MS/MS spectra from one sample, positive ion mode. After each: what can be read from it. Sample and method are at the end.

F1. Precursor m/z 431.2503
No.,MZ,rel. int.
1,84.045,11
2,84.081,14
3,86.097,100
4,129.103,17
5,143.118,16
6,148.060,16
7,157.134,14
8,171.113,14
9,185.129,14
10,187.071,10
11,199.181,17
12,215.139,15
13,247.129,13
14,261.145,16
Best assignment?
C19H35N4O7+; most likely C19H34N4O7 as [M+H]+. No structure assigned. Retention time: 177 s.
Assigned peaks: 84.045: C4H6NO+ | 84.081: C5H10N+ | 86.097: C5H12N+ | 129.103: C6H13N2O+ | 143.118: C7H15N2O+ | 148.060: C5H10NO4+ | 157.134: C8H17N2O+ | 171.113: C8H15N2O2+ | 185.129: C9H17N2O2+ | 187.071: C7H11N2O4+ | 199.181: C11H23N2O+ | 215.139: C10H19N2O3+ | 247.129: C10H19N2O5+ | 261.145: C11H21N2O5+

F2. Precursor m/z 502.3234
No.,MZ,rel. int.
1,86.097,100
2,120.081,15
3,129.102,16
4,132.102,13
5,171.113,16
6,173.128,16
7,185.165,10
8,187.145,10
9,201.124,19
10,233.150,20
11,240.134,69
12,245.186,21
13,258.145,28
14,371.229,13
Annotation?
C23H44N5O7+; most likely C23H43N5O7 as [M+H]+. No structure assigned. Retention time: 285 s.
Assigned peaks: 86.097: C5H12N+ | 120.081: C8H10N+ | 129.102: C6H13N2O+ | 132.102: C6H14NO2+ | 171.113: C8H15N2O2+ | 173.128: C8H17N2O2+ | 185.165: C10H21N2O+ | 187.145: C9H19N2O2+ | 201.124: C9H17N2O3+ | 233.150: C10H21N2O4+ | 240.134: C11H18N3O3+ | 245.186: C12H25N2O3+ | 258.145: C11H20N3O4+ | 371.229: C17H31N4O5+

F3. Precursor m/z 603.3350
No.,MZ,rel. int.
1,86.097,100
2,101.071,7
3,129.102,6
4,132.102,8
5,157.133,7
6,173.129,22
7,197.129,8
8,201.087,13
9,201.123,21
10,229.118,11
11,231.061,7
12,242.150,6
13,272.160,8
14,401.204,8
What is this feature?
Tentative composition C26H47N6O10+. Retention time: 245 s.
Assigned peaks: 86.097: C5H12N+ | 101.071: C4H9N2O+ | 129.102: C6H13N2O+ | 132.102: C6H14NO2+ | 157.133: C8H17N2O+ | 173.129: C8H17N2O2+ | 197.129: C10H17N2O2+ | 201.087: C8H13N2O4+ | 201.123: C9H17N2O3+ | 229.118: C10H17N2O4+ | 231.061: C8H11N2O6+ | 242.150: C11H20N3O3+ | 272.160: C12H22N3O4+ | 401.204: C17H29N4O7+

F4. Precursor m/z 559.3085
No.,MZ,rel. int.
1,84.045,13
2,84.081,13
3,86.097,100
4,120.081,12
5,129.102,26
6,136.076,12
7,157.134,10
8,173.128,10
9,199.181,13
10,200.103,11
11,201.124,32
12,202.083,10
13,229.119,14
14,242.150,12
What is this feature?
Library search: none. Ranked ion formulas (unconfirmed): C24H43N6O9+, score 0.17. Low-mass fragments fit 157.134 C8H17N2O+, 136.076 C8H10NO+, 129.102 C6H13N2O+, 120.081 C8H10N+, 86.097 C5H12N+, 84.081 C5H10N+, 84.045 C4H6NO+. Commonly read as 86.097 (leucine or isoleucine immonium), though other structures fit. Retention time: 263 s.

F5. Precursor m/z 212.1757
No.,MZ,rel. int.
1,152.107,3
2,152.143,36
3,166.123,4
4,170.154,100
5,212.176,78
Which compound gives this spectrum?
C11H22N3O+; most likely C11H21N3O as [M+H]+. No structure assigned. Retention time: 309 s.
Assigned peaks: 152.143: C10H18N+ | 170.154: C10H20NO+ | 212.176: precursor

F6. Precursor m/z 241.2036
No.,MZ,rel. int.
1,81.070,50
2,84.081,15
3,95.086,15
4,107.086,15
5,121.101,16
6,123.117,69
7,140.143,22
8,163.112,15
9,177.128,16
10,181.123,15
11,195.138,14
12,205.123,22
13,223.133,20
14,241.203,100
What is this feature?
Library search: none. No confident formula. Low-mass fragments fit 140.143 C9H18N+, 84.081 C5H10N+. Commonly read as 84.081 (lysine or pipecolate immonium), though other structures fit. Retention time: 360 s.

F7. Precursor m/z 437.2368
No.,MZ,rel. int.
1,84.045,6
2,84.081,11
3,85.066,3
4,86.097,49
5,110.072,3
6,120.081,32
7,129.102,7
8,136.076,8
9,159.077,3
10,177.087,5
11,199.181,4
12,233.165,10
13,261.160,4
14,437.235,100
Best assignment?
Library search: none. No confident formula. Low-mass fragments fit 159.077 C6H11N2O3+, 136.076 C8H10NO+, 129.102 C6H13N2O+, 120.081 C8H10N+, 110.072 C5H8N3+, 86.097 C5H12N+, 85.066 C5H9O+, 84.081 C5H10N+, 84.045 C4H6NO+. Commonly read as 136.076 (tyrosine immonium), 120.081 (phenylalanine immonium), 86.097 (leucine or isoleucine immonium), though other structures fit. Retention time: 234 s.

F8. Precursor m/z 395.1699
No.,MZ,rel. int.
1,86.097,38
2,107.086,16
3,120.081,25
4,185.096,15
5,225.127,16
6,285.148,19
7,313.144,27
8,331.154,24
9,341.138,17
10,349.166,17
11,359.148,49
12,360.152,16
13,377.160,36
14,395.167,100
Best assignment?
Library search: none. No confident formula. Losses from the precursor: H2O to 377.160, CH2O2 to 349.166, CH2O2 + H2O to 331.154. Low-mass fragments fit 120.081 C8H10N+, 107.086 C8H11+, 86.097 C5H12N+. Commonly read as 120.081 (phenylalanine immonium), 86.097 (leucine or isoleucine immonium), though other structures fit. Retention time: 316 s.

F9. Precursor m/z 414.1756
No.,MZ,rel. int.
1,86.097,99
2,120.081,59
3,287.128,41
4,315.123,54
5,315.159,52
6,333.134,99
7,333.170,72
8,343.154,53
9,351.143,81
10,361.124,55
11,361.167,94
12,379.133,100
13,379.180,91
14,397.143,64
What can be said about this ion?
Composition C19H28NO9+; not identified further. Retention time: 319 s.
Assigned peaks: 287.128: C17H19O4+ | 315.123: C18H19O5+ | 333.134: C18H21O6+ | 351.143: C18H23O7+

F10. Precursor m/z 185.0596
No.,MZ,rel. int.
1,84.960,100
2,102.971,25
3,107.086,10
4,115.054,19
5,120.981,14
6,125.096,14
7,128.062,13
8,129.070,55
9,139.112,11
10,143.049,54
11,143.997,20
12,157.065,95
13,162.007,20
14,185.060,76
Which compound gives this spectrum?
Composition C12H9O2+; not identified further. Retention time: 337 s.
Assigned peaks: 115.054: C9H7+ | 128.062: C10H8+• | 129.070: C10H9+ | 143.049: C10H7O+ | 157.065: C11H9O+ | 185.060: precursor

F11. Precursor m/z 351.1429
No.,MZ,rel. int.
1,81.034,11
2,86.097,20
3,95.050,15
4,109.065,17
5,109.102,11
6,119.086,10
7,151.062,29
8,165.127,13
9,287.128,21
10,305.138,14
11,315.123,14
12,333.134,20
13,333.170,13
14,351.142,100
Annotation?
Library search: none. No confident formula. Losses from the precursor: H2O to 333.134, 2 H2O to 315.123, CH2O2 to 305.138, CH2O2 + H2O to 287.128. Low-mass fragments fit 165.127 C11H17O+, 151.062 C6H7N4O+, 119.086 C9H11+, 109.102 C8H13+, 109.065 C7H9O+, 95.050 C6H7O+, 86.097 C5H12N+, 81.034 C5H5O+. Commonly read as 86.097 (leucine or isoleucine immonium), though other structures fit. Retention time: 319 s.

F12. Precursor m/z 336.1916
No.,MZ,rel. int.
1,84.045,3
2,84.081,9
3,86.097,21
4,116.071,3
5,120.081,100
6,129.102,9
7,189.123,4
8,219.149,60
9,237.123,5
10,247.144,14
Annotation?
Tentatively Ala-Val-Phe, CC(N)C(=O)NC(C(=O)NC(Cc1ccccc1)C(=O)O)C(C)C or a related isomer (C17H25N3O4, [M+H]+). Retention time: 184 s.
Assigned peaks: 84.081: C5H10N+ | 86.097: C5H12N+ | 120.081: C8H10N+ | 129.102: C6H13N2O+ | 219.149: C13H19N2O+ | 237.123: C12H17N2O3+ | 247.144: C14H19N2O2+

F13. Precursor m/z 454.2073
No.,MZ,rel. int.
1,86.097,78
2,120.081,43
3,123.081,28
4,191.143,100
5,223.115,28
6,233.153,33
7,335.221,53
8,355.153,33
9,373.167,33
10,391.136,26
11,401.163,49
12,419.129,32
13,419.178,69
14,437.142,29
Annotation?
Tentative composition C22H32NO9+. The call may need more than this one scan. Retention time: 313 s.
Assigned peaks: 123.081: C8H11O+ | 191.143: C13H19O+ | 233.153: C15H21O2+ | 335.221: C20H31O4+ | 355.153: C21H23O5+

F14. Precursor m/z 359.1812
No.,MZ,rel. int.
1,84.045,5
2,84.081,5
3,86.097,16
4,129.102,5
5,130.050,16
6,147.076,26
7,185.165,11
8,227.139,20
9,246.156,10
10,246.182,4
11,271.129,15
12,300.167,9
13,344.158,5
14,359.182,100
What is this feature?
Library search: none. Ranked ion formulas (unconfirmed): C16H27N2O7+, score 0.42. Losses from the precursor: C5H8O4 to 227.139. Low-mass fragments fit 147.076 C5H11N2O3+, 130.050 C5H8NO3+, 129.102 C6H13N2O+, 86.097 C5H12N+, 84.081 C5H10N+, 84.045 C4H6NO+. Commonly read as 86.097 (leucine or isoleucine immonium), 84.081 (lysine or pipecolate immonium), 84.045 (glutamate or glutamine fragment), though other structures fit. Retention time: 85 s.

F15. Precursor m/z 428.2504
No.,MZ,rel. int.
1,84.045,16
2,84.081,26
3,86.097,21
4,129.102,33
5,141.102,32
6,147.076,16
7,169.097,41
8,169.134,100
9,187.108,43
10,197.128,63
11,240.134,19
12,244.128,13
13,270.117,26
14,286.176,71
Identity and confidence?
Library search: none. Ranked ion formulas (unconfirmed): C19H34N5O6+, score 0.29. Low-mass fragments fit 169.134 C9H17N2O+, 169.097 C8H13N2O2+, 147.076 C5H11N2O3+, 141.102 C7H13N2O+, 129.102 C6H13N2O+, 86.097 C5H12N+, 84.081 C5H10N+, 84.045 C4H6NO+. Commonly read as 86.097 (leucine or isoleucine immonium), 84.081 (lysine or pipecolate immonium), 84.045 (glutamate or glutamine fragment), though other structures fit. Retention time: 124 s.

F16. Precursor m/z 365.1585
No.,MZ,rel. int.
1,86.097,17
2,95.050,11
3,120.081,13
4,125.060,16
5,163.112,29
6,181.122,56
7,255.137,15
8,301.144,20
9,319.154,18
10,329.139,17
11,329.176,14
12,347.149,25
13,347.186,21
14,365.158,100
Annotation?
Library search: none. No confident formula. Losses from the precursor: H2O to 347.149, 2 H2O to 329.139, CH2O2 to 319.154, CH2O2 + H2O to 301.144. Low-mass fragments fit 163.112 C11H15O+, 125.060 C7H9O2+, 120.081 C8H10N+, 95.050 C6H7O+, 86.097 C5H12N+. Commonly read as 120.081 (phenylalanine immonium), 86.097 (leucine or isoleucine immonium), though other structures fit. Retention time: 318 s.

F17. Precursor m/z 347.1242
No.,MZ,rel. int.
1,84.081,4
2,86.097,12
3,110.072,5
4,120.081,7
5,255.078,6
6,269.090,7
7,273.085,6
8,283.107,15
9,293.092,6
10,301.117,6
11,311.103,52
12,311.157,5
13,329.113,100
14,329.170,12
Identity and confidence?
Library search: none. Ranked ion formulas (unconfirmed): C17H19N2O6+, score 0.80. The first would be C17H18N2O6 as [M+H]+. If C17H19N2O6+: peaks explained: 329.113 C17H17N2O5+, 311.103 C17H15N2O4+, 293.092 C17H13N2O3+, 283.107 C16H15N2O3+, 255.078 C14H11N2O3+, 120.081 C8H10N+, 86.097 C5H12N+, 84.081 C5H10N+. Losses from the precursor: 2 H2O to 311.103. Retention time: 289 s.

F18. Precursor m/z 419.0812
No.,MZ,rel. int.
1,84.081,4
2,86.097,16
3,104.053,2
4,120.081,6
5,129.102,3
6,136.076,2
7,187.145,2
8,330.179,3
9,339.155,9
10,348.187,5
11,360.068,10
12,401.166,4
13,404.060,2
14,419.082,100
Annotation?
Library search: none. No confident formula. Low-mass fragments fit 136.076 C8H10NO+, 129.102 C6H13N2O+, 120.081 C8H10N+, 86.097 C5H12N+, 84.081 C5H10N+. Commonly read as 120.081 (phenylalanine immonium), 86.097 (leucine or isoleucine immonium), 84.081 (lysine or pipecolate immonium), though other structures fit. Retention time: 287 s.

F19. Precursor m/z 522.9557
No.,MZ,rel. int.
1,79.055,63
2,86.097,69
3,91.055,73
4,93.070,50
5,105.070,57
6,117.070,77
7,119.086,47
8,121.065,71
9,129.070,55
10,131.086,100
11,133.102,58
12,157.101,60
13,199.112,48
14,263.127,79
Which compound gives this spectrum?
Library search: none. No confident formula. Low-mass fragments fit 157.101 C12H13+, 133.102 C10H13+, 131.086 C10H11+, 129.070 C10H9+, 121.065 C8H9O+, 119.086 C9H11+, 117.070 C9H9+, 105.070 C8H9+, 93.070 C7H9+, 91.055 C7H7+, 86.097 C5H12N+, 79.055 C6H7+. Commonly read as 91.055 (benzyl or tropylium), 86.097 (leucine or isoleucine immonium), though other structures fit. Retention time: 344 s.

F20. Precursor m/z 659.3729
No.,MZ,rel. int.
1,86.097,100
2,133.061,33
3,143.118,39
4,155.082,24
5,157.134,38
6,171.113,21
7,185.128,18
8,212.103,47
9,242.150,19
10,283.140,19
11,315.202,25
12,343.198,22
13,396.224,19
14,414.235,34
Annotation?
Tentative composition C28H51N8O10+. Retention time: 215 s.
Assigned peaks: 86.097: C5H12N+ | 133.061: C4H9N2O3+ | 143.118: C7H15N2O+ | 155.082: C7H11N2O2+ | 157.134: C8H17N2O+ | 171.113: C8H15N2O2+ | 185.128: C9H17N2O2+ | 212.103: C9H14N3O3+ | 242.150: C11H20N3O3+

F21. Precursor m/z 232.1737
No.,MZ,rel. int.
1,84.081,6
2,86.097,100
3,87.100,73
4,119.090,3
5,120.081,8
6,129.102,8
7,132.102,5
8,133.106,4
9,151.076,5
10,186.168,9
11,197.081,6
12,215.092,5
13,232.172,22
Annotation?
[M+H]+ of C11H22N2O3; probably H-Ile-Val-OH, CCC(C)C(N)C(=O)NC(C(=O)O)C(C)C or a near isomer. Likely class: Carboxylic acids and derivatives. The selected precursor is its M+1 isotope peak. Retention time: 140 s.

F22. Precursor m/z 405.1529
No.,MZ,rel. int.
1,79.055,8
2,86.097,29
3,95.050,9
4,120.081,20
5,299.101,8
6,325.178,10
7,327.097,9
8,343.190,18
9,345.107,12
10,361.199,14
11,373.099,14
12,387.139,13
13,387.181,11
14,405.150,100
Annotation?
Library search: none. No confident formula. Low-mass fragments fit 120.081 C8H10N+, 95.050 C6H7O+, 86.097 C5H12N+, 79.055 C6H7+. Commonly read as 120.081 (phenylalanine immonium), 86.097 (leucine or isoleucine immonium), though other structures fit. Retention time: 315 s.

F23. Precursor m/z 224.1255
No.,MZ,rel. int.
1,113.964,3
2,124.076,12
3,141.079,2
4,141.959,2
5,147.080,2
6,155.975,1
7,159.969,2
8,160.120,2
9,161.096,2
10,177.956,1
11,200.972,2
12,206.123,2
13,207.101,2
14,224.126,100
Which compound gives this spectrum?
Composition C10H19NNaO3+; not identified further. This ion alone may not settle the call. Retention time: 329 s.

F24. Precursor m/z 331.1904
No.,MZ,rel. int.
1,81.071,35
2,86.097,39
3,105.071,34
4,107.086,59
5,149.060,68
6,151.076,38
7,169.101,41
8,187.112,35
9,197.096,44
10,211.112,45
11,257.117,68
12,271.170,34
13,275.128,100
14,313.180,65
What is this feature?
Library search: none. No confident formula. Losses from the precursor: H2O to 313.180, C4H8 to 275.128, C2H4O2 to 271.170. Low-mass fragments fit 169.101 C13H13+, 107.086 C8H11+, 105.071 C8H9+, 86.097 C5H12N+, 81.071 C6H9+. Commonly read as 86.097 (leucine or isoleucine immonium), though other structures fit. Retention time: 317 s.

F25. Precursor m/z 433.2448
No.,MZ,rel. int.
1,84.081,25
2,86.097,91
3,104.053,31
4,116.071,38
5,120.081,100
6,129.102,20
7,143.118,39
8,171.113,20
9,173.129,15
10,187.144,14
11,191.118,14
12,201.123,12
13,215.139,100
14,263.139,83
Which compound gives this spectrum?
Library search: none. Ranked ion formulas (unconfirmed): C22H33N4O5+, score 0.10. Low-mass fragments fit 173.129 C8H17N2O2+, 171.113 C8H15N2O2+, 143.118 C7H15N2O+, 129.102 C6H13N2O+, 120.081 C8H10N+, 116.071 C5H10NO2+, 86.097 C5H12N+, 84.081 C5H10N+. Commonly read as 120.081 (phenylalanine immonium), 86.097 (leucine or isoleucine immonium), 84.081 (lysine or pipecolate immonium), though other structures fit. Retention time: 265 s.

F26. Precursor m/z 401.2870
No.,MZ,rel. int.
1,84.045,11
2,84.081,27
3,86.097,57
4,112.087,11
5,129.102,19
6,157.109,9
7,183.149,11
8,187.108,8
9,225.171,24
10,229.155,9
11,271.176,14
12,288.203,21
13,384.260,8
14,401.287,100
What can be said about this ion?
[M+H]+ of C18H36N6O4; probably isoleucylleucylarginine, CCC(C)C(N)C(=O)NC(CC(C)C)C(=O)NC(CCCN=C(N)N)C(=O)O or a near isomer. Likely class: Polypeptides. Retention time: 191 s.
Assigned peaks: 84.045: C4H6NO+ | 84.081: C5H10N+ | 86.097: C5H12N+ | 112.087: C5H10N3+ | 129.102: C6H13N2O+ | 157.109: C6H13N4O+ | 183.149: C10H19N2O+ | 187.108: C8H15N2O3+ | 225.171: C11H21N4O+ | 229.155: C11H21N2O3+ | 271.176: C12H23N4O3+ | 288.203: C12H26N5O3+ | 384.260: C18H34N5O4+ | 401.287: precursor

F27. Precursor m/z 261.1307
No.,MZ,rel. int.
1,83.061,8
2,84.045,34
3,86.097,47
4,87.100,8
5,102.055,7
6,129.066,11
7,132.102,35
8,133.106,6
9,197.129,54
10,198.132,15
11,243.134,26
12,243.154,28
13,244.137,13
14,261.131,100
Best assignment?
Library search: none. No confident formula. Low-mass fragments fit 132.102 C6H14NO2+, 129.066 C5H9N2O2+, 102.055 C4H8NO2+. Retention time: 99 s.

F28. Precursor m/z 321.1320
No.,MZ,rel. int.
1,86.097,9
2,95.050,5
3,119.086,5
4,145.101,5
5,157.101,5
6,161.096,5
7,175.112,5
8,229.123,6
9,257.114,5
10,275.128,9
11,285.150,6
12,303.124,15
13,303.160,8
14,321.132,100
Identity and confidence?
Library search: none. No confident formula. Losses from the precursor: CH2O2 to 275.128, C6H8O6 to 145.101. Low-mass fragments fit 145.101 C11H13+, 119.086 C9H11+, 95.050 C6H7O+, 86.097 C5H12N+. Commonly read as 86.097 (leucine or isoleucine immonium), though other structures fit. Retention time: 310 s.

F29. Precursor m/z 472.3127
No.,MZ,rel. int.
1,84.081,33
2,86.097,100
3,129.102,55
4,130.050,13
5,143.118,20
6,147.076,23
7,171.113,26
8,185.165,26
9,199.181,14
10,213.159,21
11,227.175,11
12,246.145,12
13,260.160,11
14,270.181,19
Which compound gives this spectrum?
C22H42N5O6+; most likely C22H41N5O6 as [M+H]+. No structure assigned. Retention time: 225 s.
Assigned peaks: 84.081: C5H10N+ | 86.097: C5H12N+ | 129.102: C6H13N2O+ | 130.050: C5H8NO3+ | 143.118: C7H15N2O+ | 147.076: C5H11N2O3+ | 171.113: C8H15N2O2+ | 185.165: C10H21N2O+ | 199.181: C11H23N2O+ | 213.159: C11H21N2O2+ | 227.175: C12H23N2O2+ | 246.145: C10H20N3O4+ | 260.160: C11H22N3O4+ | 270.181: C13H24N3O3+

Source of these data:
Source given for the study: environmental samples
Instrument: Q Exactive
Material: seawater dissolved organic matter
Method: positive mode
Extract: PPL solid-phase extraction
Dataset: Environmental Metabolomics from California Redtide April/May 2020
